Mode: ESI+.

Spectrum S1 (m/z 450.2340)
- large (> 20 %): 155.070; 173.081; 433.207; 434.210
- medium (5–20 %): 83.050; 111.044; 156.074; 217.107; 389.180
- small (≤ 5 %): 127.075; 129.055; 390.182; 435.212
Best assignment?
Likely 1,4,7,14,17,20-hexaoxacyclohexacosane-8,13,21,26-tetrone, O=C1CCCCC(=O)OCCOCCOC(=O)CCCCC(=O)OCCOCCO1 (C20H32O10, [M+NH4]+). Class: Carboxylic acids and derivatives. Eluted at 528 s.
Ranked candidates for C20H32O10 [M+NH4]+: 1,4,7,14,17,20-hexaoxacyclohexacosane-8,13,21,26-tetrone, O=C1CCCCC(=O)OCCOCCOC(=O)CCCCC(=O)OCCOCCO1, p=0.74; none of these, p=0.26
Assigned peaks: 433.207 C20H33O10+ (loss of NH3); 389.180 C18H29O9+ (loss of C2H7NO); 217.107 C10H17O5+; 173.081 C8H13O4+; 155.070 C8H11O3+; 111.044 C6H7O2+; 83.050 C5H7O+

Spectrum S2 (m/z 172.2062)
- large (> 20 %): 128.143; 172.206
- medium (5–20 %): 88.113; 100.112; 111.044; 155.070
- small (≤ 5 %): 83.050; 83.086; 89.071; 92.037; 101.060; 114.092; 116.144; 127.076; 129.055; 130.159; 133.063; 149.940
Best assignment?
Likely formula C11H25N ([M+H]+, ion C11H26N+). Class: Organonitrogen compounds. A better scan would help confirm this. Eluted at 529 s.
Assigned peaks: 172.206 C11H26N+ (precursor); 128.143 C8H18N+ (loss of C3H8); 116.144 C7H18N+ (loss of C4H8); 100.112 C6H14N+ (loss of C5H12); 88.113 C5H14N+ (loss of C6H12); 83.086 C6H11+ (loss of C5H15N)

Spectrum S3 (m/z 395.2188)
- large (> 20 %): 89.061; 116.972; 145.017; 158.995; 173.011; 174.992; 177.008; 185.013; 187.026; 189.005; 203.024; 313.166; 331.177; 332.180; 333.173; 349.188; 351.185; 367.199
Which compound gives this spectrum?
Low-mass fragments fit 89.061 C4H9O2+. Commonly read as 89.061 (polyethylene glycol unit), though other structures fit. Eluted at 529 s.

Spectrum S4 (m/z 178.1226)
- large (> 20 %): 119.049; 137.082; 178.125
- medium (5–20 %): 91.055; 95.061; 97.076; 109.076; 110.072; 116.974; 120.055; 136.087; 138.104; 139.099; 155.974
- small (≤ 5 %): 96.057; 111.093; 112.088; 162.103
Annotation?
Composition C11H16NO+; not identified further. Eluted at 529 s.

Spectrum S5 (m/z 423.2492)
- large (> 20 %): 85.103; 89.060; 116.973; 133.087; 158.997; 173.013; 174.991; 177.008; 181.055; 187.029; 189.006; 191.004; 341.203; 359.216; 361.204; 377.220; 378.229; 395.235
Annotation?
Neutral losses: CH3NO to 378.229. Low-mass fragments fit 89.060 C4H9O2+, 85.103 C6H13+. Commonly read as 89.060 (polyethylene glycol unit), though other structures fit. Eluted at 530 s.

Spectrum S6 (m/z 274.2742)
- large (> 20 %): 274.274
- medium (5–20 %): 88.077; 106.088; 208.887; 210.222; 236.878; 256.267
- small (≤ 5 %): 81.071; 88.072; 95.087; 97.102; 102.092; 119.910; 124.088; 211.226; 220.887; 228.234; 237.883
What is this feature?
Composition C16H36NO2+; not identified further. A better scan would help confirm this. Eluted at 530 s.
Assigned peaks: 274.274 C16H36NO2+ (precursor); 256.267 C16H34NO+ (loss of H2O); 228.234 C14H30NO+ (loss of C2H6O); 210.222 C14H28N+ (loss of C2H8O2); 97.102 C7H13+; 95.087 C7H11+; 81.071 C6H9+

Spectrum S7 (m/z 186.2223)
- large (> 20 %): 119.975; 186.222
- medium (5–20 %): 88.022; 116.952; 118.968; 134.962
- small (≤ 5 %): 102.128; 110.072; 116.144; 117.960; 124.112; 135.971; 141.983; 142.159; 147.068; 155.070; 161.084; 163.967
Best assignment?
Tentative composition C12H28N+. May be an in-source fragment. Eluted at 531 s.

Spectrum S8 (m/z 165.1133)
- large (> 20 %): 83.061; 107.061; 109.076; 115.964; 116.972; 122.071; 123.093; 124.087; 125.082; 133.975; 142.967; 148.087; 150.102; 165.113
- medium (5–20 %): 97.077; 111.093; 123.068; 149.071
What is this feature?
Tentative composition C8H13N4+. Eluted at 531 s.
Assigned peaks: 165.113 C8H13N4+ (precursor); 148.087 C8H10N3+ (loss of NH3); 125.082 C5H9N4+ (loss of C3H4); 124.087 C6H10N3+ (loss of C2H3N); 123.093 C7H11N2+ (loss of CH2N2); 123.068 C5H7N4+ (loss of C3H6); 122.071 C6H8N3+ (loss of C2H5N); 111.093 C6H11N2+ (loss of C2H2N2); 109.076 C6H9N2+ (loss of C2H4N2); 107.061 C6H7N2+ (loss of C2H6N2); 97.077 C5H9N2+ (loss of C3H4N2); 83.061 C4H7N2+ (loss of C4H6N2)

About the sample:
Instrument: Q Exactive
Study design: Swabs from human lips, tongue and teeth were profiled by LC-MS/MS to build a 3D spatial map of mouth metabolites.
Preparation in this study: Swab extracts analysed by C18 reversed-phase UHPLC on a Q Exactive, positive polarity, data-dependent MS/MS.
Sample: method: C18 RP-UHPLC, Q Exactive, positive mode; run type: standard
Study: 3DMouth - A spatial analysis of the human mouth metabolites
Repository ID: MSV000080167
